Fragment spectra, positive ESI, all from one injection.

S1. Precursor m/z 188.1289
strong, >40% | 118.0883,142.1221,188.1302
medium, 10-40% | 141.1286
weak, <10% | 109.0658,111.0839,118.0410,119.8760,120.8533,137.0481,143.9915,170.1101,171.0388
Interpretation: Composition C9H18NO3+; not identified further. A better scan would help confirm this. tR 2.7 min.

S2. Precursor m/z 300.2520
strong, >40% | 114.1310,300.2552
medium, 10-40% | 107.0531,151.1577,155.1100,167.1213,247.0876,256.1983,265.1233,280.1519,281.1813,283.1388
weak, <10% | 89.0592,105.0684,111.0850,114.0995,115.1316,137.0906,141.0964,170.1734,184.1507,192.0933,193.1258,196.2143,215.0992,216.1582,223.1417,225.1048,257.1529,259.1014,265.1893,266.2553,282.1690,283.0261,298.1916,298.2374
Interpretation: Best ion formula, uncertain: C17H34NO3+. A better scan would help confirm this. Some main peaks are unassigned, so the spectrum may be mixed. tR 3.7 min.

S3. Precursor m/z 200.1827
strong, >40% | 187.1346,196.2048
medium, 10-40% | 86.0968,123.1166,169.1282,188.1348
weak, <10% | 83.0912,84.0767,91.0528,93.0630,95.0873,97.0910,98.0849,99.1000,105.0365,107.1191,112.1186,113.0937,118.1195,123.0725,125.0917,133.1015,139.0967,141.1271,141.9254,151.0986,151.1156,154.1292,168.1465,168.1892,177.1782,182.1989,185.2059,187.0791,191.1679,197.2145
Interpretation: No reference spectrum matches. No confident formula. tR 3.7 min.

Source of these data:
Species: Homo sapiens
Instrument: maXis
Study design: Skin swabs from human donor bodies decomposing outdoors at three facilities across seasons were profiled by untargeted LC-MS/MS. The study links metabolite changes during decomposition with microbial communities and aims to support postmortem interval prediction.
Sample: method: reverse phase C18, positive ESI, maXis II; extract: 80% methanol; treatment: decomposition of donor body outdoors; clinical group: deceased; material: skin swab
Title: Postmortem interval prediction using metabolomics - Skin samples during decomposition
